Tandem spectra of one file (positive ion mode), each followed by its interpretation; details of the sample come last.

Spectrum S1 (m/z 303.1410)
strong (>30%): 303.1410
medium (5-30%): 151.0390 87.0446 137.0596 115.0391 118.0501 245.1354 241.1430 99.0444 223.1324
By mass alone: 118.0501 C4H8NO3+, 99.0444 C5H7O2+, 87.0446 C4H7O2+. Formula candidates: C12H24NaO7+ (score 0.09, explains 75%). Elutes at 2.1 min.

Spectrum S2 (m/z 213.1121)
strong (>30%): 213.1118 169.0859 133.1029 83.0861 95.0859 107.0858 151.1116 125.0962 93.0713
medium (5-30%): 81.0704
Precursor loses C5H8O4 to 81.0704. Likely formula C11H16O4 ([M+H]+, ion C11H17O4+). Elutes at 3.1 min.

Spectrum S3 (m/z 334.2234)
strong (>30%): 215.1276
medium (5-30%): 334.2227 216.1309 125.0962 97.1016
By mass alone: 97.1016 C7H13+. Formula candidates: C16H32NO6+ (score 0.26, explains 84%). Elutes at 2.3 min.

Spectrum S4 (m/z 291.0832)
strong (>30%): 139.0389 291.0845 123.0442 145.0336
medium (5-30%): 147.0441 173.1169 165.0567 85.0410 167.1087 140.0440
By mass alone: 123.0442 C7H7O2+. Elutes at 0.9 min.

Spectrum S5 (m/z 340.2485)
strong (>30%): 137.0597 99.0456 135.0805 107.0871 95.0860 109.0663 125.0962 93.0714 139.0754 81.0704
Tentative composition C19H34NO4+. Another ion of the same compound would help confirm this. Elutes at 3.4 min.

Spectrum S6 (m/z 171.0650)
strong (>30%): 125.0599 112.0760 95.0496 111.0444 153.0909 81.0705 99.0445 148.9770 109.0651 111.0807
Precursor loses CH2O2 to 125.0599, C2H4O2 to 111.0444. By mass alone: 125.0599 C7H9O2+, 111.0807 C7H11O+, 111.0444 C6H7O2+, 109.0651 C7H9O+, 99.0445 C5H7O2+, 95.0496 C6H7O+, 81.0705 C6H9+. Elutes at 0.6 min.

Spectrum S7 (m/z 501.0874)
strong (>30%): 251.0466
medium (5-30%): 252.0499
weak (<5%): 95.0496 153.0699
Possibly a dimer of the ion at 251.0466. Formula candidates: C17H23N2NaO12P+ (score 0.08, explains 100%). Elutes at 2.8 min.

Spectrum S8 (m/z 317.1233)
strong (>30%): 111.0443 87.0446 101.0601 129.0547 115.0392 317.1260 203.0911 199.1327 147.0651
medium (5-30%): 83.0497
Tentative composition C14H21O8+. Elutes at 2.4 min.

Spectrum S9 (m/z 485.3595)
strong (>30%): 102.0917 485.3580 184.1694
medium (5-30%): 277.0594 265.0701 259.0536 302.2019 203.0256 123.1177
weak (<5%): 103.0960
Tentatively CC1(C)CC(OC(=O)CCC(=O)OC2CC(C)(C)N(CCO)C(C)(C)C2)CC(C)(C)N1CCO (C26H48N2O6, [M+H]+). Elutes at 1.1 min.
Possible structures for C26H48N2O6 [M+H]+ (probability): 69% CC1(C)CC(OC(=O)CCC(=O)OC2CC(C)(C)N(CCO)C(C)(C)C2)CC(C)(C)N1CCO; 4% CCON1C(C)(C)CC(OC(=O)CCC(=O)OC2CC(C)(C)N(OCC)C(C)(C)C2)CC1(C)C; 27% not listed

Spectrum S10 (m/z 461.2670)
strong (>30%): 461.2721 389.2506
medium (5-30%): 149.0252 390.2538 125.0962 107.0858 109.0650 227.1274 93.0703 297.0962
By mass alone: 109.0650 C7H9O+, 107.0858 C8H11+, 93.0703 C7H9+. Elutes at 3.7 min.

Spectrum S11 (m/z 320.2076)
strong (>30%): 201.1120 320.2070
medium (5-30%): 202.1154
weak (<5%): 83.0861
Formula candidates: C15H30NO6+ (score 0.25, explains 80%). Elutes at 1.8 min.

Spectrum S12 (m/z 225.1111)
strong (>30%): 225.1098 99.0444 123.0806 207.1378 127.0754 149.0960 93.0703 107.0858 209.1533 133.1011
Precursor loses C5H8O4 to 93.0703. By mass alone: 133.1011 C10H13+, 127.0754 C7H11O2+, 107.0858 C8H11+, 99.0444 C5H7O2+, 93.0703 C7H9+. Elutes at 2.2 min.

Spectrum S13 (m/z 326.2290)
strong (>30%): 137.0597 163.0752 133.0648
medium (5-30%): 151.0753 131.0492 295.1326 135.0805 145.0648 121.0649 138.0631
By mass alone: 121.0649 C8H9O+. Elutes at 2.9 min.

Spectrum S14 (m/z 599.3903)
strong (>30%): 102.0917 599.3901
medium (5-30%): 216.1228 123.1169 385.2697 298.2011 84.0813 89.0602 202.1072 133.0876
By mass alone: 123.1169 C9H15+, 102.0917 C5H12NO+, 89.0602 C4H9O2+, 84.0813 C5H10N+. Formula candidates: C31H55N2O9+ (score 0.36, explains 76%). Elutes at 2.3 min.

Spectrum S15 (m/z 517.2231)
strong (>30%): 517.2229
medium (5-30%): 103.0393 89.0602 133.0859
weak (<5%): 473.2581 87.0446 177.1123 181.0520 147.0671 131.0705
By mass alone: 131.0705 C6H11O3+, 103.0393 C4H7O3+, 89.0602 C4H9O2+, 87.0446 C4H7O2+. Often a marker: 89.0602 (polyethylene glycol unit); isomers are possible. Elutes at 2.3 min.

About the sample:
Source given for the study: environmental samples
Acquired on: Q-Exactive
Preparation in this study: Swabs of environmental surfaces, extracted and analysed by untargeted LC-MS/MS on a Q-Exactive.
Setting: human habitat
Material: environmental swab
Title: MS Human Habitat Group 2
